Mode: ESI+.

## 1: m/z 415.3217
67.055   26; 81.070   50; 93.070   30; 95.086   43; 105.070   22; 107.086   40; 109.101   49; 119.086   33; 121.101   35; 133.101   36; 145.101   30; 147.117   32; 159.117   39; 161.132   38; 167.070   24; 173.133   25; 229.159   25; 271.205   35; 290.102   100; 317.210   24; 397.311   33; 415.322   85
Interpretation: Losses from the precursor: H2O to 397.311. Small ions: 173.133 C13H17+, 161.132 C12H17+, 159.117 C12H15+, 147.117 C11H15+, 145.101 C11H13+, 133.101 C10H13+, 121.101 C9H13+, 119.086 C9H11+, 109.101 C8H13+, 107.086 C8H11+, 105.070 C8H9+, 95.086 C7H11+, 93.070 C7H9+, 81.070 C6H9+, 67.055 C5H7+. No formula scored well. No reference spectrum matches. Observed at 225 s.

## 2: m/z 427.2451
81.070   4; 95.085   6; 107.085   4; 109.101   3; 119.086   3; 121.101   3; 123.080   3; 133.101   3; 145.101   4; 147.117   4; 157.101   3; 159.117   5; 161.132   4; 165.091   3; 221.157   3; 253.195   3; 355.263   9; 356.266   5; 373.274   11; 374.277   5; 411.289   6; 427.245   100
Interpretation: Small ions: 161.132 C12H17+, 159.117 C12H15+, 157.101 C12H13+, 147.117 C11H15+, 145.101 C11H13+, 133.101 C10H13+, 121.101 C9H13+, 119.086 C9H11+, 109.101 C8H13+, 107.085 C8H11+, 95.085 C7H11+, 81.070 C6H9+. No formula scored well. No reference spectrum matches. Observed at 234 s.

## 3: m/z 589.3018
299.138   51 = C17H19N2O3+; 301.154   9 = C17H21N2O3+; 333.183   23; 334.186   6; 343.165   7 = C19H23N2O4+; 346.191   43 = C22H24N3O+; 347.194   13; 348.207   43 = C22H26N3O+; 349.210   13; 392.197   15 = C23H26N3O3+; 393.200   5; 405.205   10; 406.212   27 = C24H28N3O3+; 407.216   8; 421.236   19; 422.239   5; 447.215   7 = C28H31O5+; 464.218   100; 465.224   73 = C28H33O6+; 466.232   62 = C26H32N3O5+; 467.237   5; 589.302   33 = C33H41N4O6+ precursor
Interpretation: Ion C33H41N4O6+, likely [M+H]+ of C33H40N4O6; structure open. Confidence 0.86. Observed at 226 s.
Possible structures for C33H40N4O6 [M+H]+ (probability): CC=C1C(=CC2=NC(=Cc3[nH]c(CC4NC(=O)C(CC)=C4C)c(C)c3CCC(=O)O)C(CCC(=O)O)=C2C)NC(=O)C1C (in silico): 0.13 | other: 0.87

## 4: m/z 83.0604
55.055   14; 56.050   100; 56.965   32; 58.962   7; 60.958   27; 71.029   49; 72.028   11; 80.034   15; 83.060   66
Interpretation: The ion is C4H7N2+. This scan alone may not settle the call. Observed at 225 s.

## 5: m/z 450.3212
69.070   24 = C5H9+; 81.070   52 = C6H9+; 93.070   30 = C7H9+; 95.085   36 = C7H11+; 97.065   24 = C6H9O+; 99.080   29 = C6H11O+; 107.086   41 = C8H11+; 109.101   40 = C8H13+; 119.087   26 = C9H11+; 121.101   29 = C9H13+; 125.096   30 = C8H13O+; 126.023   22; 133.101   33 = C10H13+; 137.047   27; 139.050   43; 145.101   31 = C11H13+; 159.117   37 = C12H15+; 253.194   45; 271.205   59 = C19H27O+; 355.263   100 = C24H35O2+ (C2H9NO3 lost); 356.267   31; 373.275   28 = C24H37O3+ (C2H7NO2 lost)
Interpretation: Best ion formula, uncertain: C26H44NO5+. Confidence 0.50. Observed at 233 s.

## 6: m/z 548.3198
81.070   8 = C6H9+; 95.086   7 = C7H11+; 107.085   6 = C8H11+; 109.101   12 = C8H13+; 121.101   6 = C9H13+; 133.101   6 = C10H13+; 145.101   8 = C11H13+; 159.117   9 = C12H15+; 213.164   8 = C16H21+; 337.253   6 = C24H33O+; 355.263   100 = C24H35O2+; 356.267   29; 373.274   47 = C24H37O3+; 374.277   13; 379.300   14; 380.303   5; 397.310   49 = C24H45O2S+; 398.314   19; 415.321   49 = C24H47O3S+; 416.324   14; 468.369   21 = C27H50NO5+ (SO3 lost); 469.371   6
Interpretation: Best ion formula, uncertain: C27H50NO8S+. Confidence 0.64. Observed at 228 s.

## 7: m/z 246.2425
57.070   2 = C4H9+; 70.065   3; 71.086   1 = C5H11+; 85.102   1 = C6H13+; 86.096   2; 88.076   7; 93.071   1 = C7H9+; 102.091   3; 105.071   1; 106.086   7; 119.087   1; 124.087   13; 145.103   1; 159.118   1; 187.150   1; 201.167   1; 228.232   6 = C14H30NO+ (H2O lost); 229.235   1; 246.242   100 = C14H32NO2+ precursor
Interpretation: The ion is C14H32NO2+. Class: Fatty Acyls. Confidence 1.00. Observed at 225 s.

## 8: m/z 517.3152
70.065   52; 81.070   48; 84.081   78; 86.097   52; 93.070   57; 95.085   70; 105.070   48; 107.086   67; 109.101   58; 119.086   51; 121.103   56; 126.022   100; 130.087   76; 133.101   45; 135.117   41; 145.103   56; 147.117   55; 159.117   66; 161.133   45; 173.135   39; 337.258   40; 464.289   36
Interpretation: Small ions: 161.133 C12H17+, 147.117 C11H15+, 135.117 C10H15+, 133.101 C10H13+, 121.103 C9H13+, 119.086 C9H11+, 109.101 C8H13+, 107.086 C8H11+, 105.070 C8H9+, 95.085 C7H11+, 93.070 C7H9+, 86.097 C5H12N+, 84.081 C5H10N+, 81.070 C6H9+, 70.065 C4H8N+. No formula scored well. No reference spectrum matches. Observed at 225 s.

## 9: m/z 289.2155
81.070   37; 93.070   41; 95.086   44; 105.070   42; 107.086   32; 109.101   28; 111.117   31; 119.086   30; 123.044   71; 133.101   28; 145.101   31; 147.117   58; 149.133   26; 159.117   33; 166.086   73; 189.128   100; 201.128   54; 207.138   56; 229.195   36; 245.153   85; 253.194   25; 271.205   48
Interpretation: Losses from the precursor: H2O to 271.205, 2 H2O to 253.194, C2H4O2 to 229.195. Small ions: 159.117 C12H15+, 149.133 C11H17+, 147.117 C11H15+, 145.101 C11H13+, 133.101 C10H13+, 119.086 C9H11+, 111.117 C8H15+, 109.101 C8H13+, 107.086 C8H11+, 105.070 C8H9+, 95.086 C7H11+, 93.070 C7H9+, 81.070 C6H9+. No formula scored well. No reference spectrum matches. Observed at 228 s.

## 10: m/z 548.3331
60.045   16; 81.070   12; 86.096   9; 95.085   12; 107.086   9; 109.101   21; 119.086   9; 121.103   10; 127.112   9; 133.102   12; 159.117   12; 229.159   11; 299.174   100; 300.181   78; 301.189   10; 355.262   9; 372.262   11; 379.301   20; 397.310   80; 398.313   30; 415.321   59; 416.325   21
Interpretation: Best ion formula, uncertain: C32H43N4O4+. What was isolated is the M+1 isotope of that ion. Confidence 0.52. Observed at 225 s.

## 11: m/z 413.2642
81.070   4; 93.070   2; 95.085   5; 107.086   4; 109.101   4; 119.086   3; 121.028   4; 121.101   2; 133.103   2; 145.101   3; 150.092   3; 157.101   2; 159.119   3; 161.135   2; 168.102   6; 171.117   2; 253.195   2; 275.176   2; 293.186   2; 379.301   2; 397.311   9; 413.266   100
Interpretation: Small ions: 171.117 C13H15+, 157.101 C12H13+, 145.101 C11H13+, 121.101 C9H13+, 119.086 C9H11+, 109.101 C8H13+, 107.086 C8H11+, 95.085 C7H11+, 93.070 C7H9+, 81.070 C6H9+. No formula scored well. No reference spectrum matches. Observed at 229 s.

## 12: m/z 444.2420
81.070   29 = C6H9+; 86.096   40 = C5H12N+; 93.070   22 = C7H9+; 95.085   29 = C7H11+; 107.086   28 = C8H11+; 109.101   44 = C8H13+; 121.101   63 = C9H13+; 123.118   26; 126.022   69 = C2H8NO3S+; 133.103   17; 135.117   24 = C10H15+; 147.117   20 = C11H15+; 149.132   38 = C11H17+; 159.117   21 = C12H15+; 264.126   25 = C11H22NO4S+; 273.220   18 = C19H29O+; 285.185   18 = C19H25O2+; 301.215   18 = C20H29O2+; 316.157   26 = C15H26NO4S+; 398.236   100 = C21H36NO4S+ (CH2O2 lost); 399.238   29; 426.230   18 = C22H36NO5S+ (H2O lost)
Interpretation: Ion C22H38NO6S+, likely [M+H]+ of C22H37NO6S; structure open. Confidence 0.85. Observed at 230 s.

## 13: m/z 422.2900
95.085   6 = C7H11+; 107.085   7 = C8H11+; 119.086   10 = C9H11+; 145.101   7 = C11H13+; 199.148   9 = C15H19+; 209.132   28 = C16H17+; 213.164   13 = C16H21+; 227.143   19 = C16H19O+; 229.159   22 = C16H21O+; 307.204   9 = C22H27O+; 311.199   6 = C21H27O2+; 323.236   56 = C23H31O+ (CH9NO4 lost); 324.240   16; 333.221   20 = C24H29O+ (H11NO4 lost); 341.247   17 = C23H33O2+ (CH7NO3 lost); 351.232   71 = C24H31O2+ (H9NO3 lost); 352.235   23; 369.242   100 = C24H33O3+ (2 H2O + NH3 lost); 370.246   32; 387.253   68 = C24H35O4+ (H2O + NH3 lost); 388.256   22; 405.264   13 = C24H37O5+ (NH3 lost)
Interpretation: Tentatively 3a-7,12-diketo-cholanic-acid, CC(CCC(=O)O)C1CCC2C3C(=O)CC4CC(O)CCC4(C)C3CC(=O)C12C or a related isomer (C24H36O5, [M+NH4]+). Class: Steroids and steroid derivatives. Confidence 0.65. Observed at 233 s.
Possible structures for C24H36O5 [M+NH4]+ (probability): 3a-7,12-diketo-cholanic-acid, CC(CCC(=O)O)C1CCC2C3C(=O)CC4CC(O)CCC4(C)C3CC(=O)C12C: 0.34 | 3alpha-Hydroxy-1,7-dioxo-5beta-cholan-24-oic Acid, CC(CCC(=O)O)C1CCC2C3C(=O)CC4CC(O)CC(=O)C4(C)C3CCC12C: 0.05 | CC(CCC(=O)O)C1CCC2C3CC(=O)C4CC(=O)CCC4(C)C3CC(O)C12C: 0.03 | other: 0.58

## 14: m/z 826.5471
209.132   12 = C16H17+; 213.164   5 = C16H21+; 227.143   8 = C16H19O+; 229.158   12 = C16H21O+; 311.200   4 = C21H27O2+; 323.236   39 = C23H31O+; 324.240   9; 333.221   12 = C24H29O+; 341.247   14 = C23H33O2+; 351.232   55 = C24H31O2+; 352.235   14; 369.242   80 = C24H33O3+; 370.245   21; 387.253   100 = C24H35O4+; 388.256   28; 405.263   86 = C24H37O5+; 406.267   21; 447.347   5 = C28H47O4+
Interpretation: Ion C48H76NO10+, likely [2M+NH4]+ of C24H36O5; structure open. Class: Steroids and steroid derivatives. This ion alone may not settle the call. Confidence 0.84. Observed at 233 s.

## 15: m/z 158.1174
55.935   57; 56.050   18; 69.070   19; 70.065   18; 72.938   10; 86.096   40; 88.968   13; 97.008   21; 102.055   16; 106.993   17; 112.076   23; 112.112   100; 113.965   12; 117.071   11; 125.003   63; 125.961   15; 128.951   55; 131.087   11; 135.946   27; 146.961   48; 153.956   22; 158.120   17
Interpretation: Ion C8H16NO2+, likely [M+H]+ of C8H15NO2; structure open. Much of the strong signal is not assigned to this ion. Observed at 225 s.

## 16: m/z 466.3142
76.039   71 = C2H6NO2+; 81.070   42 = C6H9+; 95.085   33 = C7H11+; 119.086   30 = C9H11+; 133.101   34 = C10H13+; 135.117   31 = C10H15+; 145.101   38 = C11H13+; 147.117   41 = C11H15+; 158.081   36 = C7H12NO3+; 159.117   70 = C12H15+; 161.135   37; 199.148   38 = C15H19+; 209.132   45 = C16H17+; 211.148   32 = C16H19+; 213.164   41 = C16H21+; 227.143   35 = C16H19O+; 319.242   61 = C24H31+; 337.252   96 = C24H33O+; 355.263   89 = C24H35O2+; 412.284   100 = C26H38NO3+ (3 H2O lost); 413.305   41; 430.294   76 = C26H40NO4+ (2 H2O lost)
Interpretation: [M+H]+ of C26H43NO6; best candidate, uncertain: glycohyocholic acid, CC(CCC(=O)NCC(=O)O)C1CCC2C3C(O)C(O)C4CC(O)CCC4(C)C3CCC12C. Confidence 0.66. Observed at 235 s.
Possible structures for C26H43NO6 [M+H]+ (probability): glycohyocholic acid, CC(CCC(=O)NCC(=O)O)C1CCC2C3C(O)C(O)C4CC(O)CCC4(C)C3CCC12C: 0.66 | other: 0.34

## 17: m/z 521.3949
72.081   22 = C4H10N+; 81.070   18 = C6H9+; 84.081   64 = C5H10N+; 95.086   23 = C7H11+; 107.086   18 = C8H11+; 109.101   18 = C8H13+; 118.086   26 = C5H12NO2+; 126.022   45; 129.102   57 = C6H13N2O+; 130.086   38 = C6H12NO2+; 133.102   13 = C10H13+; 145.101   14 = C11H13+; 147.116   42 = C11H15+; 159.117   17 = C12H15+; 161.132   19 = C12H17+; 339.269   13; 485.376   34 = C30H49N2O3+ (2 H2O lost); 486.380   14; 503.386   39 = C30H51N2O4+ (H2O lost); 504.324   23; 504.397   17; 521.396   100 = C30H53N2O5+ precursor
Interpretation: Likely Lys-CDCA, CC(CCC(=O)NC(CCCCN)C(=O)O)C1CCC2C3C(O)CC4CC(O)CCC4(C)C3CCC12C or a close isomer (C30H52N2O5, [M+H]+). Confidence 0.81. Observed at 235 s.

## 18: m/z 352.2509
81.070   47 = C6H9+; 93.070   19 = C7H9+; 95.085   30 = C7H11+; 105.070   21 = C8H9+; 107.085   20 = C8H11+; 119.086   19 = C9H11+; 121.101   22 = C9H13+; 131.086   20 = C10H11+; 133.101   18 = C10H13+; 145.101   27 = C11H13+; 147.117   22 = C11H15+; 157.101   43 = C12H13+; 159.117   25 = C12H15+; 171.117   18 = C13H15+; 197.133   19; 211.148   26; 253.195   24 = C19H25+ (CH9NO4 lost); 271.209   30; 289.215   100 = C19H29O2+ (CH5NO2 lost); 290.219   29; 299.200   18 = C20H27O2+ (2 H2O + NH3 lost); 335.239   24
Interpretation: Best ion formula, uncertain: C20H34NO4+. This scan alone may not settle the call. Confidence 0.81. Observed at 228 s.

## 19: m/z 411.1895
81.070   20 = C6H9+; 95.085   15 = C7H11+; 107.049   27 = C7H7O+; 107.086   12 = C8H11+; 148.076   19 = C9H10NO+; 157.103   11; 166.086   81 = C9H12NO2+; 183.029   15 = C8H7O5+; 244.120   47; 245.128   32 = C14H17N2O2+; 258.136   20; 273.159   15 = C16H21N2O2+; 286.132   47; 287.138   100 = C16H19N2O3+; 288.145   18; 291.169   16 = C16H23N2O3+; 304.141   39; 305.148   83 = C16H21N2O4+; 306.157   14; 317.071   11; 357.275   14; 393.180   22 = C23H25N2O4+ (H2O lost)
Interpretation: Best ion formula, uncertain: C23H27N2O5+. Confidence 0.59. Observed at 226 s.

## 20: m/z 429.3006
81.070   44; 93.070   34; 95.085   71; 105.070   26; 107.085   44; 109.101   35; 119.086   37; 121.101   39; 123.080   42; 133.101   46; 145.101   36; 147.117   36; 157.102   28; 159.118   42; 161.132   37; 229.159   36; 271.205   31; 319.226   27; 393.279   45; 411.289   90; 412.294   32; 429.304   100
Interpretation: Losses from the precursor: H2O to 411.289, 2 H2O to 393.279. Small ions: 161.132 C12H17+, 159.118 C12H15+, 157.102 C12H13+, 147.117 C11H15+, 145.101 C11H13+, 133.101 C10H13+, 121.101 C9H13+, 119.086 C9H11+, 109.101 C8H13+, 107.085 C8H11+, 105.070 C8H9+, 95.085 C7H11+, 93.070 C7H9+, 81.070 C6H9+. No formula scored well. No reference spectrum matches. Observed at 226 s.

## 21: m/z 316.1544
107.049   71 = C7H7O+; 109.101   19 = C8H13+; 131.086   23 = C10H11+; 133.065   100 = C9H9O+; 133.101   28 = C10H13+; 149.096   25 = C10H13O+; 173.132   18 = C13H17+; 185.133   22 = C14H17+; 197.133   22 = C15H17+; 211.148   20 = C16H19+; 229.134   41; 253.195   52; 257.128   20; 263.106   27 = C18H15O2+ (2 H2O + NH3 lost); 269.189   24; 271.147   20; 271.209   50; 281.117   40 = C18H17O3+ (H2O + NH3 lost); 289.154   28; 299.136   32; 299.204   36; 299.241   46
Interpretation: [M+NH4]+ of C18H18O4; best candidate, uncertain: Enterolactone, O=C1OCC(Cc2cccc(O)c2)C1Cc1cccc(O)c1. Class: Furanoid lignans. Confidence 0.57. Observed at 227 s.
Possible structures for C18H18O4 [M+NH4]+ (probability): Enterolactone, O=C1OCC(Cc2cccc(O)c2)C1Cc1cccc(O)c1: 0.57 | 4,4-bis[(3-hydroxyphenyl)methyl]oxolan-2-one, O=C1CC(Cc2cccc(O)c2)(Cc2cccc(O)c2)CO1: 0.09 | other: 0.34

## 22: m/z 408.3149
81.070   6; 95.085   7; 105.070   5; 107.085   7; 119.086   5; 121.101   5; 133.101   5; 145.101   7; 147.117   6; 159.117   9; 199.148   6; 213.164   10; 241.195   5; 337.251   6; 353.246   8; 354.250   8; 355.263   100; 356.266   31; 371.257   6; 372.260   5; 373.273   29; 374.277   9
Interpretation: Small ions: 159.117 C12H15+, 147.117 C11H15+, 145.101 C11H13+, 133.101 C10H13+, 119.086 C9H11+, 107.085 C8H11+, 105.070 C8H9+, 95.085 C7H11+, 81.070 C6H9+. No formula scored well. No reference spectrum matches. Observed at 231 s.

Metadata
Sample origin: Mus musculus
Instrument: Q-Exactive
Preparation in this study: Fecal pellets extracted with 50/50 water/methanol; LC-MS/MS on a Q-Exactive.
Sample metadata: treatment: room air control; time: collection 13; material: feces; latitude and longitude as deposited: 32.84 N, 117.26 W; extract: 50/50 water/methanol; setting: On counter; medium: high-fat diet; genotype: LDLR knockout; cage: 3; dose: 8 weeks
Dataset: Mouse Fecal Metabolites
